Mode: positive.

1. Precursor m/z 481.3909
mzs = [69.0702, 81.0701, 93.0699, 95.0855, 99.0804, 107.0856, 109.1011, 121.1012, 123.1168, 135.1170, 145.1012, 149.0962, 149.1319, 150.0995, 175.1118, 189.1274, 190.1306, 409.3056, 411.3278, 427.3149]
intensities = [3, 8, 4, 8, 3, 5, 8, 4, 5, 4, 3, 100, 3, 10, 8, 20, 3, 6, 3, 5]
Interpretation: By mass alone: 109.1011 C8H13+, 95.0855 C7H11+, 81.0701 C6H9+. Ranked ion formulas (unconfirmed): C29H53O5+ 0.16. Observed at 4.9 min.

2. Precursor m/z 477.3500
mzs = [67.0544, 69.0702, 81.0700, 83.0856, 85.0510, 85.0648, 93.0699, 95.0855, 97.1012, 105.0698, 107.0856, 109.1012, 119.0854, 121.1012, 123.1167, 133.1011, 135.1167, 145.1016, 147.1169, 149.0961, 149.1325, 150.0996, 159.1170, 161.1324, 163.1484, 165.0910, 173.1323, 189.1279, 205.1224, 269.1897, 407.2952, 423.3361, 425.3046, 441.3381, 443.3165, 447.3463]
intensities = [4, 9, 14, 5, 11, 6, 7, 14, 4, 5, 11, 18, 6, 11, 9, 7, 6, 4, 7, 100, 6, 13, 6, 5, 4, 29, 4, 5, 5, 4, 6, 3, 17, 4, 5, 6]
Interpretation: By mass alone: 161.1324 C12H17+, 159.1170 C12H15+, 149.1325 C11H17+, 147.1169 C11H15+, 135.1167 C10H15+, 123.1167 C9H15+, 119.0854 C9H11+, 109.1012 C8H13+, 107.0856 C8H11+, 95.0855 C7H11+, 93.0699 C7H9+, 81.0700 C6H9+, 69.0702 C5H9+. Observed at 4.9 min.

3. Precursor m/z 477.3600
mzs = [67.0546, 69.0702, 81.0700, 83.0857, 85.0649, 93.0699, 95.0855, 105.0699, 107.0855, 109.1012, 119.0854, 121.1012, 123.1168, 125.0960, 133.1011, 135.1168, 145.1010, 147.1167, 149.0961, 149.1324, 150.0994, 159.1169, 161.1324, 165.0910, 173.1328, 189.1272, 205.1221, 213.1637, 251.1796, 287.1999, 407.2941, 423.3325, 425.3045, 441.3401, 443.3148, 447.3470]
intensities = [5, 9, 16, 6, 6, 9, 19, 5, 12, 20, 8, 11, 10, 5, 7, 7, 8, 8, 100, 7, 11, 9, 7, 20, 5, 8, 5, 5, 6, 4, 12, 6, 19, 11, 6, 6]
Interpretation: Tentative composition C29H49O5+. This ion alone may not settle the call. Confidence 0.69. Observed at 4.9 min.
Annotated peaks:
67.0546 C5H7+
69.0702 C5H9+
81.0700 C6H9+
83.0857 C6H11+
85.0649 C5H9O+
93.0699 C7H9+
95.0855 C7H11+
105.0699 C8H9+
107.0855 C8H11+
109.1012 C8H13+
119.0854 C9H11+
123.1168 C9H15+
125.0960 C8H13O+
135.1168 C10H15+
145.1010 C11H13+
147.1167 C11H15+
149.0961 C10H13O+
149.1324 C11H17+
159.1169 C12H15+
161.1324 C12H17+
165.0910 C10H13O2+
173.1328 C13H17+
189.1272 C13H17O+
205.1221 C13H17O2+
213.1637 C16H21+
251.1796 C19H23+
287.1999 C19H27O2+ loss of C10H22O3
407.2941 C28H39O2+ loss of CH10O3
425.3045 C28H41O3+ loss of CH8O2
443.3148 C28H43O4+ loss of CH6O
447.3470 C28H47O4+ loss of CH2O

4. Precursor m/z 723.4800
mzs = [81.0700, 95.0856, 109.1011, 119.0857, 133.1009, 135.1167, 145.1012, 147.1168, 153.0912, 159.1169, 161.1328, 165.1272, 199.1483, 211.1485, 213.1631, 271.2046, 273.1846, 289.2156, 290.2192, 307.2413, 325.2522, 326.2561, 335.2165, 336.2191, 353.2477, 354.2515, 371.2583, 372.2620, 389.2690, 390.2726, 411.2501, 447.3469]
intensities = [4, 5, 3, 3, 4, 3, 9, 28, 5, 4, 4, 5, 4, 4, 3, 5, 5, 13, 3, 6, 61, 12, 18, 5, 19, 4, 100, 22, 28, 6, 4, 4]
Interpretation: By mass alone: 147.1168 C11H15+, 145.1012 C11H13+, 95.0856 C7H11+. Observed at 4.8 min.

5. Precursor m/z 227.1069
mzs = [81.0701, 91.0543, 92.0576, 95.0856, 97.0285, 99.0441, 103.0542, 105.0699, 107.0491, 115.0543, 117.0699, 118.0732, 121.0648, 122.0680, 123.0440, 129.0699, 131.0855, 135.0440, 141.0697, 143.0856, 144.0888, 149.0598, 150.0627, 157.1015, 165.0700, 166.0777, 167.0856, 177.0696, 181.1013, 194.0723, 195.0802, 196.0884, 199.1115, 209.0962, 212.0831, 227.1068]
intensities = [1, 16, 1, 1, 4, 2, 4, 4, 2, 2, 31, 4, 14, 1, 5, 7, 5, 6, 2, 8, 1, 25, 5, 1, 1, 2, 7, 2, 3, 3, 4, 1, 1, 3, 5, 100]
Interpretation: Tentatively Pinosylvin methyl ether, COc1cc(O)cc(C=Cc2ccccc2)c1 (C15H14O2, [M+H]+). Class: Stilbenes. Confidence 0.65. Observed at 4.8 min.
Candidates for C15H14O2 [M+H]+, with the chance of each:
Pinosylvin methyl ether, COc1cc(O)cc(C=Cc2ccccc2)c1: 65%
C=C1C(OC)=CC(=O)C1C=Cc1ccccc1: 4%
5-methoxy-2-[(E)-2-phenylethenyl]phenol, COc1ccc(C=Cc2ccccc2)c(O)c1: 3%
none of these: 28%
Annotated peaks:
91.0543 C7H7+ loss of C8H8O2
97.0285 C5H5O2+ loss of C10H10
99.0441 C5H7O2+ loss of C10H8
103.0542 C8H7+ loss of C7H8O2
105.0699 C8H9+ loss of C7H6O2
107.0491 C7H7O+ loss of C8H8O
115.0543 C9H7+ loss of C6H8O2
117.0699 C9H9+ loss of C6H6O2
121.0648 C8H9O+ loss of C7H6O
123.0440 C7H7O2+ loss of C8H8
129.0699 C10H9+ loss of C5H6O2
131.0855 C10H11+ loss of C5H4O2
135.0440 C8H7O2+ loss of C7H8
141.0697 C11H9+ loss of C4H6O2
143.0856 C11H11+ loss of C4H4O2
149.0598 C9H9O2+ loss of C6H6
167.0856 C13H11+ loss of C2H4O2
177.0696 C14H9+ loss of CH6O2
181.1013 C14H13+ loss of CH2O2
194.0723 C14H10O+•
195.0802 C14H11O+ loss of CH4O
199.1115 C14H15O+ loss of CO
209.0962 C15H13O+ loss of H2O
212.0831 C14H12O2+•
227.1068 C15H15O2+ precursor

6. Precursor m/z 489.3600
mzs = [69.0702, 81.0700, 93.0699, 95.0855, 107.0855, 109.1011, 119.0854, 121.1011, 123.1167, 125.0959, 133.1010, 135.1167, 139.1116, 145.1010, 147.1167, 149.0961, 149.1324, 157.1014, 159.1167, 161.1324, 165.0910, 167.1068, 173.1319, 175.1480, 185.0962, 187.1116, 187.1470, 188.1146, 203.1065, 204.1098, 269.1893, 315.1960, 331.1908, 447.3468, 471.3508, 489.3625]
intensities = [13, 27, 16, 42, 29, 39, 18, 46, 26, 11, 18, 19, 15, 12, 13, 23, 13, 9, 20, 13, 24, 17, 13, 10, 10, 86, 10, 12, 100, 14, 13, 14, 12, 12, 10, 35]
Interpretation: Tentative composition C30H49O5+. This scan alone may not settle the call. Confidence 0.78. Observed at 4.9 min.
Annotated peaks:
69.0702 C5H9+
81.0700 C6H9+
93.0699 C7H9+
95.0855 C7H11+
107.0855 C8H11+
109.1011 C8H13+
119.0854 C9H11+
123.1167 C9H15+
125.0959 C8H13O+
135.1167 C10H15+
139.1116 C9H15O+
145.1010 C11H13+
147.1167 C11H15+
149.0961 C10H13O+
149.1324 C11H17+
157.1014 C12H13+
159.1167 C12H15+
161.1324 C12H17+
165.0910 C10H13O2+
167.1068 C10H15O2+
173.1319 C13H17+
175.1480 C13H19+
185.0962 C13H13O+
187.1116 C13H15O+
187.1470 C14H19+
203.1065 C13H15O2+
269.1893 C19H25O+
315.1960 C20H27O3+ loss of C10H22O2
331.1908 C20H27O4+ loss of C10H22O
447.3468 C28H47O4+ loss of C2H2O
489.3625 C30H49O5+ precursor

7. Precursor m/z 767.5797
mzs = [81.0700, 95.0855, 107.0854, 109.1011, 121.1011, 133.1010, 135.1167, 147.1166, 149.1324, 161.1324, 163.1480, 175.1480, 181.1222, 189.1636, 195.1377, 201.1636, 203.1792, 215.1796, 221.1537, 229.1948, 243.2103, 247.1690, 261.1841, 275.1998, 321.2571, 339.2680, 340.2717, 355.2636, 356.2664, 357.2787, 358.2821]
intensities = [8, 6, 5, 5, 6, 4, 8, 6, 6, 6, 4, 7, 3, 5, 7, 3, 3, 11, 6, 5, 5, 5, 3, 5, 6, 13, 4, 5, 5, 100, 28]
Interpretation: [M+H]+ of C48H78O7; a weak lead is CC(CCC(=O)OC1CCC2(C)C(CCC3C2CC(O)C2(C)C(C(C)CCC(=O)O)CCC32)C1)C1CCC2C3CCC4CC(O)CCC4(C)C3CC(O)C12C or something close to it. Class: Steroids and steroid derivatives. Confidence 0.51. Observed at 5.0 min.
Annotated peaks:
81.0700 C6H9+
95.0855 C7H11+
107.0854 C8H11+
109.1011 C8H13+
135.1167 C10H15+
147.1166 C11H15+
149.1324 C11H17+
161.1324 C12H17+
175.1480 C13H19+
189.1636 C14H21+
195.1377 C12H19O2+
215.1796 C16H23+
221.1537 C14H21O2+
229.1948 C17H25+
243.2103 C18H27+
247.1690 C16H23O2+
275.1998 C18H27O2+
321.2571 C24H33+
339.2680 C24H35O+
355.2636 C24H35O2+
357.2787 C24H37O2+

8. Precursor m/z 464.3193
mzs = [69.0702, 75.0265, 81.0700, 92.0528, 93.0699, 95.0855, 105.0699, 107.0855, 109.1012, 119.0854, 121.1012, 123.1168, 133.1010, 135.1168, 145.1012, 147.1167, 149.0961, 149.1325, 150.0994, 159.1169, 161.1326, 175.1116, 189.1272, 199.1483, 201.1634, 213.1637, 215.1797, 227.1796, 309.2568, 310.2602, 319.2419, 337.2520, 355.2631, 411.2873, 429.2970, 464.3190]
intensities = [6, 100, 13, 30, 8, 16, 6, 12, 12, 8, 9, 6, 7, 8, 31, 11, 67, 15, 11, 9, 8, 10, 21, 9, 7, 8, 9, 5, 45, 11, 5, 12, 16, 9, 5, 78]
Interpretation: C27H46NO3S+; most likely C27H45NO3S as [M+H]+. No structure assigned. Confidence 0.76. Observed at 4.9 min.
Candidates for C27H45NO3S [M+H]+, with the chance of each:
CSCCNC(=O)CCC(C)C1CCC2C3CCC4CC(O)CCC4(C)C3CC(=O)C12C (in silico): 22%
none of these: 78%
Annotated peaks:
69.0702 C5H9+
75.0265 C3H7S+
81.0700 C6H9+
92.0528 C3H10NS+
93.0699 C7H9+
95.0855 C7H11+
105.0699 C8H9+
107.0855 C8H11+
109.1012 C8H13+
119.0854 C9H11+
123.1168 C9H15+
135.1168 C10H15+
145.1012 C11H13+
147.1167 C11H15+
149.0961 C10H13O+
149.1325 C11H17+
159.1169 C12H15+
161.1326 C12H17+
175.1116 C12H15O+
189.1272 C13H17O+
199.1483 C15H19+
201.1634 C15H21+
213.1637 C16H21+
215.1797 C16H23+
227.1796 C17H23+
309.2568 C23H33+ loss of C4H13NO3S
319.2419 C24H31+ loss of C3H15NO3S
337.2520 C24H33O+ loss of C3H13NO2S
355.2631 C24H35O2+ loss of C3H11NOS
464.3190 C27H46NO3S+ precursor

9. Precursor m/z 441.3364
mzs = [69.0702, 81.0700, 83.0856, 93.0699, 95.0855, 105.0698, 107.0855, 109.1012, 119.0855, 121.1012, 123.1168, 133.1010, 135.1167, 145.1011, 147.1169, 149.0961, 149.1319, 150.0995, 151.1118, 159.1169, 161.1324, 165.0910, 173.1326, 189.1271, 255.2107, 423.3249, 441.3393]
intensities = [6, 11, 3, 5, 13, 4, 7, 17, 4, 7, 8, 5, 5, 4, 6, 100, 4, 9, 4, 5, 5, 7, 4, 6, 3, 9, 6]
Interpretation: Composition C29H45O3+; not identified further. This scan alone may not settle the call. Confidence 0.96. Observed at 4.9 min.
Annotated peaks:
69.0702 C5H9+
81.0700 C6H9+
93.0699 C7H9+
95.0855 C7H11+
107.0855 C8H11+
109.1012 C8H13+
119.0855 C9H11+
123.1168 C9H15+
135.1167 C10H15+
145.1011 C11H13+
147.1169 C11H15+
149.0961 C10H13O+
159.1169 C12H15+
161.1324 C12H17+
165.0910 C10H13O2+
189.1271 C13H17O+
423.3249 C29H43O2+ loss of H2O
441.3393 C29H45O3+ precursor

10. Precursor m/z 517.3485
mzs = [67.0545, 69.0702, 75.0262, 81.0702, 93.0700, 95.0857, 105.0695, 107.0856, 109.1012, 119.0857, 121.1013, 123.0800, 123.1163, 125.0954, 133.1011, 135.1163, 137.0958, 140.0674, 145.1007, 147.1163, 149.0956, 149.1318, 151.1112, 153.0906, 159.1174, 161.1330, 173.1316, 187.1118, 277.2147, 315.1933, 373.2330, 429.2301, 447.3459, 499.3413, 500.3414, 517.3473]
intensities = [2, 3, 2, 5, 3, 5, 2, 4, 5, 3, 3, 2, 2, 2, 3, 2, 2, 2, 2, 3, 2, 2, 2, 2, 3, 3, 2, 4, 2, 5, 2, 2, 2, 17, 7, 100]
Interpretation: Tentative composition C29H50NaO6+. Confidence 0.59. Observed at 4.8 min.
Annotated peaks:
67.0545 C5H7+
69.0702 C5H9+
81.0702 C6H9+
93.0700 C7H9+
95.0857 C7H11+
105.0695 C8H9+
107.0856 C8H11+
109.1012 C8H13+
119.0857 C9H11+
123.0800 C8H11O+
123.1163 C9H15+
125.0954 C8H13O+
135.1163 C10H15+
137.0958 C9H13O+
145.1007 C11H13+
147.1163 C11H15+
149.0956 C10H13O+
149.1318 C11H17+
151.1112 C10H15O+
153.0906 C9H13O2+
159.1174 C12H15+
161.1330 C12H17+
173.1316 C13H17+
187.1118 C13H15O+
315.1933 C18H28NaO3+
373.2330 C21H34NaO4+ loss of C8H16O2
499.3413 C29H48NaO5+ loss of H2O
517.3473 C29H50NaO6+ precursor

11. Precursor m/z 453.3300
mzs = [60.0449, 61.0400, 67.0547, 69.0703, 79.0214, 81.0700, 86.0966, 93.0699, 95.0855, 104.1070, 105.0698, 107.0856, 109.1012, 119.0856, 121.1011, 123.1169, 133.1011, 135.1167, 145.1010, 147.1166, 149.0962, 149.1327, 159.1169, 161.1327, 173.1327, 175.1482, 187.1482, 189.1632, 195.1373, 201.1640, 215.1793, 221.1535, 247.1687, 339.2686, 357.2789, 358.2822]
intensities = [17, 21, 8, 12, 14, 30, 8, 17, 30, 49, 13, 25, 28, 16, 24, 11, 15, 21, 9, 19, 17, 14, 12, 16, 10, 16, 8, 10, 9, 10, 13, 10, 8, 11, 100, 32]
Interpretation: By mass alone: 173.1327 C13H17+, 161.1327 C12H17+, 159.1169 C12H15+, 149.1327 C11H17+, 147.1166 C11H15+, 145.1010 C11H13+, 135.1167 C10H15+, 123.1169 C9H15+, 119.0856 C9H11+, 109.1012 C8H13+, 107.0856 C8H11+, 105.0698 C8H9+, 104.1070 C5H14NO+, 95.0855 C7H11+, 93.0699 C7H9+, 86.0966 C5H12N+, 81.0700 C6H9+, 69.0703 C5H9+, 67.0547 C5H7+, 60.0449 C2H6NO+. Ranked ion formulas (unconfirmed): C25H45N2O5+ 0.18. Observed at 4.9 min.

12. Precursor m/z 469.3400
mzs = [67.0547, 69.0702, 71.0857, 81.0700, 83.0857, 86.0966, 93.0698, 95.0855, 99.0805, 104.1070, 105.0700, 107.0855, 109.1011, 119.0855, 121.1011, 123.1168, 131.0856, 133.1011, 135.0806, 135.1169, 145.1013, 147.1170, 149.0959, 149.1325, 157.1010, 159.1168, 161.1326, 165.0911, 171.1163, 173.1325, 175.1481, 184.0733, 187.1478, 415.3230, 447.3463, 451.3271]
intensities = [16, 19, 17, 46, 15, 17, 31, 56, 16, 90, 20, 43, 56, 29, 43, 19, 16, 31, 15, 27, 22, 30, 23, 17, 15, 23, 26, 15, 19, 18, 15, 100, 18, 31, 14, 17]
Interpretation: By mass alone: 173.1325 C13H17+, 171.1163 C13H15+, 161.1326 C12H17+, 159.1168 C12H15+, 157.1010 C12H13+, 149.1325 C11H17+, 147.1170 C11H15+, 145.1013 C11H13+, 135.1169 C10H15+, 135.0806 C9H11O+, 131.0856 C10H11+, 123.1168 C9H15+, 119.0855 C9H11+, 109.1011 C8H13+, 107.0855 C8H11+, 105.0700 C8H9+, 104.1070 C5H14NO+, 95.0855 C7H11+, 93.0698 C7H9+, 86.0966 C5H12N+, 83.0857 C6H11+, 81.0700 C6H9+, 71.0857 C5H11+, 69.0702 C5H9+, 67.0547 C5H7+. Observed at 4.9 min.

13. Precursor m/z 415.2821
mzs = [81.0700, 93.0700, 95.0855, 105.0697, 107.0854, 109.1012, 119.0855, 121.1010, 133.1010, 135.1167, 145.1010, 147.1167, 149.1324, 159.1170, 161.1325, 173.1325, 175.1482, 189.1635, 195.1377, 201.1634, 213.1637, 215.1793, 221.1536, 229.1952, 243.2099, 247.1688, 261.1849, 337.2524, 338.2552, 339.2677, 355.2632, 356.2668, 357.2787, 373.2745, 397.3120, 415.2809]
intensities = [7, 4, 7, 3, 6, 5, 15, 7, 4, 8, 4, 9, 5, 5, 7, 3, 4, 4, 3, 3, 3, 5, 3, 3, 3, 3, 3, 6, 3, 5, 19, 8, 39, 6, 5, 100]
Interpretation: Likely ChenoDeoxyCholic acid, CC(CCC(=O)O)C1CCC2C3C(O)CC4CC(O)CCC4(C)C3CCC12C or a close isomer (C24H40O4, [M+Na]+). Class: Steroids and steroid derivatives. Confidence 0.84. Observed at 5.0 min.
Candidates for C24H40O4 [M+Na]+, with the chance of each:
Deoxycholic acid, CC(CCC(=O)O)C1CCC2C3CCC4CC(O)CCC4(C)C3CC(O)C12C: 30%
CC(CCC(=O)O)C1CCC2C3CCC4CC(O)CCC4(C)C3C(O)CC12C: 7%
ChenoDeoxyCholic acid, CC(CCC(=O)O)C1CCC2C3C(O)CC4CC(O)CCC4(C)C3CCC12C: 7%
none of these: 56%
Annotated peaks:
81.0700 C6H9+
93.0700 C7H9+
95.0855 C7H11+
105.0697 C8H9+
107.0854 C8H11+
109.1012 C8H13+
119.0855 C9H11+
135.1167 C10H15+
145.1010 C11H13+
147.1167 C11H15+
149.1324 C11H17+
159.1170 C12H15+
161.1325 C12H17+
173.1325 C13H17+
175.1482 C13H19+
189.1635 C14H21+
195.1377 C12H19O2+
201.1634 C15H21+
213.1637 C16H21+
215.1793 C16H23+
221.1536 C14H21O2+ loss of C10H19NaO2
229.1952 C17H25+ loss of C7H15NaO4
243.2099 C18H27+ loss of C6H13NaO4
247.1688 C16H23O2+ loss of C8H17NaO2
261.1849 C17H25O2+ loss of C7H15NaO2
337.2524 C24H33O+ loss of H7NaO3
355.2632 C24H35O2+ loss of H5NaO2
357.2787 C24H37O2+ loss of H3NaO2
373.2745 C24H37O3+ loss of H3NaO
415.2809 C24H40NaO4+ precursor

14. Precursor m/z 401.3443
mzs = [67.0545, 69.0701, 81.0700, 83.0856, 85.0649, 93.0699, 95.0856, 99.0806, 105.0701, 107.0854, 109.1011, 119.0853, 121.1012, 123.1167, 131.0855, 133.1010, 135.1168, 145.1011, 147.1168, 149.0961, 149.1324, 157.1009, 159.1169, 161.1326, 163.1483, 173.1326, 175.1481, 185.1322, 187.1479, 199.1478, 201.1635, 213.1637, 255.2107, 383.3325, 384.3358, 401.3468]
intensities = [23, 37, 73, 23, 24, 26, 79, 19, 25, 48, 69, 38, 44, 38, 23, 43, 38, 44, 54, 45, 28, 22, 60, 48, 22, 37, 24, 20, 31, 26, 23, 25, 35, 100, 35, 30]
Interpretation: Precursor loses H2O to 383.3325. By mass alone: 173.1326 C13H17+, 163.1483 C12H19+, 161.1326 C12H17+, 159.1169 C12H15+, 157.1009 C12H13+, 149.1324 C11H17+, 147.1168 C11H15+, 145.1011 C11H13+, 135.1168 C10H15+, 131.0855 C10H11+, 123.1167 C9H15+, 119.0853 C9H11+, 109.1011 C8H13+, 107.0854 C8H11+, 105.0701 C8H9+, 99.0806 C6H11O+, 95.0856 C7H11+, 93.0699 C7H9+, 83.0856 C6H11+, 81.0700 C6H9+, 69.0701 C5H9+, 67.0545 C5H7+. Ranked ion formulas (unconfirmed): C24H49O2S+ 0.12. Observed at 4.9 min.

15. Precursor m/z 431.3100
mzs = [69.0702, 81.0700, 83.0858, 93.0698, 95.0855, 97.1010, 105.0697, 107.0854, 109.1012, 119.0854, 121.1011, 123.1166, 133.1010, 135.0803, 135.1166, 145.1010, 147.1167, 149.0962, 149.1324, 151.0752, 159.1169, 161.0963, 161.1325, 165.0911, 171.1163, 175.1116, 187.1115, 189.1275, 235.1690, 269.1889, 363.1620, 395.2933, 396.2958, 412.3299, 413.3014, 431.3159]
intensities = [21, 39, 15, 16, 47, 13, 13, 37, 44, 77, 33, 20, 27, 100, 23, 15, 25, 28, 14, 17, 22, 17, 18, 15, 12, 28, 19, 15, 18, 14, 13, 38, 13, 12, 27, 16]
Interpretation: Tentative composition C22H43N2O6+. This spectrum alone may not be enough to confirm it. Confidence 0.57. Observed at 4.9 min.
Candidates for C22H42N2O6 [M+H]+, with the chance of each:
N-3-hydroxy-13-methyl-hexadecanoyl glycyl-serine, CC(C)CCCCCCCCCCCC(O)CC(=O)NCC(=O)NC(CO)C(=O)O: 6%
CCCCCCCCCCCCCCC(O)CC(=O)NCC(=O)NC(CO)C(=O)O (in silico): 4%
none of these: 90%
Annotated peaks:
69.0702 C5H9+
81.0700 C6H9+
83.0858 C6H11+
93.0698 C7H9+
95.0855 C7H11+
97.1010 C7H13+
105.0697 C8H9+
107.0854 C8H11+
109.1012 C8H13+
119.0854 C9H11+
123.1166 C9H15+
135.0803 C9H11O+
135.1166 C10H15+
145.1010 C11H13+
147.1167 C11H15+
149.0962 C10H13O+
149.1324 C11H17+
151.0752 C9H11O2+
159.1169 C12H15+
161.0963 C11H13O+
161.1325 C12H17+
165.0911 C10H13O2+
171.1163 C13H15+
175.1116 C12H15O+
187.1115 C13H15O+
189.1275 C13H17O+
235.1690 C15H23O2+ loss of C7H20N2O4
269.1889 C19H25O+ loss of C3H18N2O5
413.3014 C22H41N2O5+ loss of H2O
431.3159 C22H43N2O6+ precursor

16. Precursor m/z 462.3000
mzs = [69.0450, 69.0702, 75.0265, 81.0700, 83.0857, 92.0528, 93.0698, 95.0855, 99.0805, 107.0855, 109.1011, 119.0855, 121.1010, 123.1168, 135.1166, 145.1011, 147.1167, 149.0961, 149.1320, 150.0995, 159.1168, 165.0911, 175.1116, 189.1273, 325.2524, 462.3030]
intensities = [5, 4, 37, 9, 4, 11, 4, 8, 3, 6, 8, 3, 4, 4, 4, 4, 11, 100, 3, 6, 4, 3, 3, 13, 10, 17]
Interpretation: Tentative composition C27H44NO3S+. This scan alone may not settle the call. Confidence 0.56. Observed at 4.9 min.
Annotated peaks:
69.0702 C5H9+
75.0265 C3H7S+
81.0700 C6H9+
83.0857 C6H11+
92.0528 C3H10NS+
95.0855 C7H11+
107.0855 C8H11+
109.1011 C8H13+
123.1168 C9H15+
145.1011 C11H13+
147.1167 C11H15+
149.0961 C10H13O+
189.1273 C13H17O+
325.2524 C23H33O+ loss of C4H11NO2S
462.3030 C27H44NO3S+ precursor

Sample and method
Organism: Rattus norvegicus
MS platform: Q Exactive
Preparation in this study: Fecal pellets (50 mg) extracted with 50% MeOH, bead homogenized, lyophilized, resuspended in 50% MeOH; Vanquish UHPLC Kinetex C18, Q Exactive, positive mode, MS/MS.
This injection: material: feces
Title: ONR RatStudy
